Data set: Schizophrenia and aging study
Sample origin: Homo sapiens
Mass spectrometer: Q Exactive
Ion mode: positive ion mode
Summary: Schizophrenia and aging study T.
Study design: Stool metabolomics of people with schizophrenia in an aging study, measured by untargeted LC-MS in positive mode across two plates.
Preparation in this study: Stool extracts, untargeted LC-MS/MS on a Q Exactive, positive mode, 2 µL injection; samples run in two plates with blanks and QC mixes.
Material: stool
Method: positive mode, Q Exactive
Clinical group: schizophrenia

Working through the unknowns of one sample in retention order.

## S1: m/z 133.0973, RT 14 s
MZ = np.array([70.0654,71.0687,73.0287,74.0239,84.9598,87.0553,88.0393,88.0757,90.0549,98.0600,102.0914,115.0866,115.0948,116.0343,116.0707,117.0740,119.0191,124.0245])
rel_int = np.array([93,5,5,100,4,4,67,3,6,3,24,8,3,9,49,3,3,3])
ion = ["C4H8N+ (loss of CH5NO2)","","C3H5O2+ (loss of C2H8N2)","C2H4NO2+ (loss of C3H9N)","","C3H7N2O+ (loss of C2H6O)","C3H6NO2+ (loss of C2H7N)","","C3H8NO2+ (loss of C2H5N)","","","C5H11N2O+ (loss of H2O)","","","C5H10NO2+ (loss of NH3)","","",""]
Assignment: The ion is C5H13N2O2+. Likely class: Carboxylic acids and derivatives. This scan alone may not settle the call.

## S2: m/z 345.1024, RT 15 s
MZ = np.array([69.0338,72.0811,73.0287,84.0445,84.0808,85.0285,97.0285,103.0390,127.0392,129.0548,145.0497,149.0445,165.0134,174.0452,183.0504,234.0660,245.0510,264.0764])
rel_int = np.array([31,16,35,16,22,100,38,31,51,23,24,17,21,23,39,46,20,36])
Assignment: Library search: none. No confident formula. Losses from the precursor: C6H10O5 to 183.0504. By mass alone: 149.0445 C5H9O5+, 145.0497 C6H9O4+, 129.0548 C6H9O3+, 127.0392 C6H7O3+, 103.0390 C4H7O3+, 97.0285 C5H5O2+, 85.0285 C4H5O2+, 84.0808 C5H10N+, 84.0445 C4H6NO+, 73.0287 C3H5O2+, 72.0811 C4H10N+, 69.0338 C4H5O+. Often a marker: 84.0808 (lysine or pipecolate immonium), 84.0445 (glutamate or glutamine fragment); isomers are possible.

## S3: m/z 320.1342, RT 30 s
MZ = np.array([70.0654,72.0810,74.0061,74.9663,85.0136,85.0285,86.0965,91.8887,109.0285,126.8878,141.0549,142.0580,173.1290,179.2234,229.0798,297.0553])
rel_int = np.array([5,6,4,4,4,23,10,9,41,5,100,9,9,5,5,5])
ion = ["","","","","","C4H5O2+","","","C6H5O2+","","C7H9O3+","","","","",""]
Assignment: Likely Methoxybenzenediol + O-Hex, COc1cc(O)ccc1OC1OC(CO)C(O)C(O)C1O or a close isomer (C13H18O8, [M+NH4]+). Likely class: Organooxygen compounds.
Possible structures for C13H18O8 [M+NH4]+ (probability): 6% COc1c(O)cccc1OC1OC(CO)C(O)C(O)C1O | 5% Methoxybenzenediol + O-Hex, COc1cc(O)ccc1OC1OC(CO)C(O)C(O)C1O | 3% COc1ccc(O)c(OC2OC(CO)C(O)C(O)C2O)c1 | 86% other

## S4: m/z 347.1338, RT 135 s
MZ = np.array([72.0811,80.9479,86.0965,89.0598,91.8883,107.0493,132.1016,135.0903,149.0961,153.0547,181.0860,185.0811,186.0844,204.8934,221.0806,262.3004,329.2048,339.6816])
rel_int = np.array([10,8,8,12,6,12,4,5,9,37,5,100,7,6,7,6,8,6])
ion = ["","","","C4H9O2+","","C7H7O+","","","C10H13O+","C8H9O3+","C10H13O3+","C9H13O4+","","","C12H13O4+","","",""]
Assignment: C15H23O9+; most likely C15H22O9 as [M+H]+. No structure assigned.

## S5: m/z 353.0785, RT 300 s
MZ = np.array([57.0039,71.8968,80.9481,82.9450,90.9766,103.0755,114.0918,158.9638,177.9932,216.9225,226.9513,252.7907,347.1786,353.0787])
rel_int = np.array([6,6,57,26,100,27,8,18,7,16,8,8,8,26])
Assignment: The ion is C18H18KO5+. Another ion of the same compound would help confirm this. Some main peaks are unassigned, so the spectrum may be mixed.

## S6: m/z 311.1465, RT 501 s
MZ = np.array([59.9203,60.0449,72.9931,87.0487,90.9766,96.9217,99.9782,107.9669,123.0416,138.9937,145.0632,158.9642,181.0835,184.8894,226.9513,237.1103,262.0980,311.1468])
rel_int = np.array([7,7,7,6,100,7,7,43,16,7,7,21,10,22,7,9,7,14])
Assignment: Ion formula probably C14H24NaO6+. The call may need more than this one scan. Some main peaks are unassigned, so the spectrum may be mixed.
